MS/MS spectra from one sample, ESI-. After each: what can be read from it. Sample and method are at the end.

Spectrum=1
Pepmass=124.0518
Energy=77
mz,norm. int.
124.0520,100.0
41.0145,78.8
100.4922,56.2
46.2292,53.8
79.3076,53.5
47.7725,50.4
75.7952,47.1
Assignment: Ion formula C5H6N3O-; adduct and structure open. This scan alone may not settle the call. Eluted at 1149 s.

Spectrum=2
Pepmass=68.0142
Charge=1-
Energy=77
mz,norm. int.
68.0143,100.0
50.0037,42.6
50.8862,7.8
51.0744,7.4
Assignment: Likely formula C3H3NO ([M-H]-, ion C3H2NO-). Eluted at 1149 s.
Peak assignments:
50.0037 C3N- loss of H2O
68.0143 precursor

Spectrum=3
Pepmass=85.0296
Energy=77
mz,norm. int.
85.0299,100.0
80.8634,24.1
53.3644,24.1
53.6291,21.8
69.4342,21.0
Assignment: Tentative composition C4H5O2-. This scan alone may not settle the call. Eluted at 1150 s.

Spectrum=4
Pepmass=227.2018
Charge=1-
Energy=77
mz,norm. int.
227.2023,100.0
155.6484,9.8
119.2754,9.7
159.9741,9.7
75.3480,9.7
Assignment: Tentative composition C14H27O2-. This scan alone may not settle the call. Eluted at 1150 s.

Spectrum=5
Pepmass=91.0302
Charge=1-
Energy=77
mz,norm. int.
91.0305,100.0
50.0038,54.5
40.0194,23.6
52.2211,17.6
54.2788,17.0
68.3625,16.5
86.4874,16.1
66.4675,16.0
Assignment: Ion formula C5H3N2-; adduct and structure open. This scan alone may not settle the call. Eluted at 1150 s.

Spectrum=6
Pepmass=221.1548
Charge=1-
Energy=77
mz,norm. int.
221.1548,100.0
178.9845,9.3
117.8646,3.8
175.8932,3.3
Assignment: Tentative composition C14H21O2-. Possibly formed in the source. Eluted at 1150 s.

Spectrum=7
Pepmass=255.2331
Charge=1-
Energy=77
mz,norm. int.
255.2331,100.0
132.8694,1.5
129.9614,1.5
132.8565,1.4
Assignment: Ion formula C16H31O2-; adduct and structure open. Eluted at 1151 s.

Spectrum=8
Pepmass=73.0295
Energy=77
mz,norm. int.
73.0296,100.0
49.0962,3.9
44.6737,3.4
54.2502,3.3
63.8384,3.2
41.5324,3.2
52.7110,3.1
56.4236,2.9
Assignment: Tentative composition C3H5O2-. This scan alone may not settle the call. Eluted at 1151 s.

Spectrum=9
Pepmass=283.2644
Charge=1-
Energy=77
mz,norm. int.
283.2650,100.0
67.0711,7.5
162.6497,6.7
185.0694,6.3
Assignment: Tentative composition C18H35O2-. This scan alone may not settle the call. Eluted at 1151 s.

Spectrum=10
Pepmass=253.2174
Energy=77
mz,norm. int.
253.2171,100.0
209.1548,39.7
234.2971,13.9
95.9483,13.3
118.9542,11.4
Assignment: Likely formula C16H30O2 ([M-H]-, ion C16H29O2-). Eluted at 1151 s.
Peak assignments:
209.1548 C13H21O2- loss of C3H8
253.2171 precursor

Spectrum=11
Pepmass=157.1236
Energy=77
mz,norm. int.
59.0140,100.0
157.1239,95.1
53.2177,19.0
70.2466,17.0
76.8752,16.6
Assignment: Likely formula C9H18O2 ([M-H]-, ion C9H17O2-). This scan alone may not settle the call. The spectrum may be mixed. Eluted at 1151 s.
Candidates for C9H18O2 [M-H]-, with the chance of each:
3,5,5-trimethyl-hexanoic acid, CC(CC(=O)O)CC(C)(C)C 0.16
none of these 0.84
Peak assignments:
59.0140 C2H3O2- loss of C7H14
157.1239 precursor

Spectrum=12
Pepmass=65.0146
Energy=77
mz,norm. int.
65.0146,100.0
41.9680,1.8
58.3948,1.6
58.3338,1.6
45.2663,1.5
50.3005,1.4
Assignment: Ion formula C3HN2-; adduct and structure open. Possibly formed in the source. Eluted at 1152 s.

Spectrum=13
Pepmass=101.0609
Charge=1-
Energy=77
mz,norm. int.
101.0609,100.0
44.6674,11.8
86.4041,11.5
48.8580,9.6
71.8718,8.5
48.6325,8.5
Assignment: Ion formula C5H9O2-; adduct and structure open. This scan alone may not settle the call. Eluted at 1152 s.

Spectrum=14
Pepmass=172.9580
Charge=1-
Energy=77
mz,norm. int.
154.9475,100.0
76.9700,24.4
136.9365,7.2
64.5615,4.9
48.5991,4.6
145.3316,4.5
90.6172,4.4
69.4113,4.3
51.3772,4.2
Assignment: Tentative composition C2H5O5S2-. This scan alone may not settle the call. Eluted at 1152 s.
Peak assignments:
76.9700 CHO2S- loss of CH4O3S
136.9365 C2HO3S2- loss of 2 H2O
154.9475 C2H3O4S2- loss of H2O

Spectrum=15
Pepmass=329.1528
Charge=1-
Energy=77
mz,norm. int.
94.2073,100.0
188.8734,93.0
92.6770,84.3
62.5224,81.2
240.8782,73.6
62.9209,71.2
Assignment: Tentative composition C17H26ClO4-. This scan alone may not settle the call. Much of the strong signal is not assigned to this ion. Eluted at 1152 s.

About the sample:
Instrument: Thermo Orbitrap Exploris 240
Run type: pooled QC
This injection: material: Bacterial cells
Dataset: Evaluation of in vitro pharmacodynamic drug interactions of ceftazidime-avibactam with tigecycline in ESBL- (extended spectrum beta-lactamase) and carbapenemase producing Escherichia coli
